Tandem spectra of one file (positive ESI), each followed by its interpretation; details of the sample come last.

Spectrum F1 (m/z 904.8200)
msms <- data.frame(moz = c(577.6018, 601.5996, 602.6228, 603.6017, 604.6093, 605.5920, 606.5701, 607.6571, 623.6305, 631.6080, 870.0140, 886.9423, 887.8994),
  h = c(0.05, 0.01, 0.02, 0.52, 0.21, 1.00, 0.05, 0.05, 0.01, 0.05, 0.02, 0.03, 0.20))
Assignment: Best ion formula, uncertain: C57H108NO6+. What was isolated is the M+2 isotope of that ion. Elutes at 4452 s.

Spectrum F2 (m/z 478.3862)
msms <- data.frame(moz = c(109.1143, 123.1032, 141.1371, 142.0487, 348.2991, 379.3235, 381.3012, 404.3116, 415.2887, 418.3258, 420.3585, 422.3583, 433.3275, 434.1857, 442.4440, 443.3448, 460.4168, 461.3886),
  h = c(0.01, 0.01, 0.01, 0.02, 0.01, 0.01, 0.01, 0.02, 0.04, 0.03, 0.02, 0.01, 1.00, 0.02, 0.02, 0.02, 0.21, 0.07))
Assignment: Ranked ion formulas (unconfirmed): C29H52NO4+ (44% of fragment height). Elutes at 4450 s.

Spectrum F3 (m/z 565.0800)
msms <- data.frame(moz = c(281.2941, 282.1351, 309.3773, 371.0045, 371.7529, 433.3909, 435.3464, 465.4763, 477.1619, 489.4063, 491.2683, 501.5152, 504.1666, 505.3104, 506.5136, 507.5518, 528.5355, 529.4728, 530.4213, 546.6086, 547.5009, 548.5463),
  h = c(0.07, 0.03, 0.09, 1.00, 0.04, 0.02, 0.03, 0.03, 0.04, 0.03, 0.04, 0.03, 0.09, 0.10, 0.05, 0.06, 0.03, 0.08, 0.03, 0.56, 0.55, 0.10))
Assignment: Best ion formula, uncertain: C16H27N2O16P2+. A better scan would help confirm this. Elutes at 4447 s.

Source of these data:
Sample origin: Mus musculus
Mass spectrometer: LTQ Orbitrap Velos
Preparation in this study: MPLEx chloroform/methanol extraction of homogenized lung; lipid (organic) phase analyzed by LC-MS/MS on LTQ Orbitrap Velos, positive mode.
Material: lung
Treatment: mock infection (PBS)
Time: 2 days
Method: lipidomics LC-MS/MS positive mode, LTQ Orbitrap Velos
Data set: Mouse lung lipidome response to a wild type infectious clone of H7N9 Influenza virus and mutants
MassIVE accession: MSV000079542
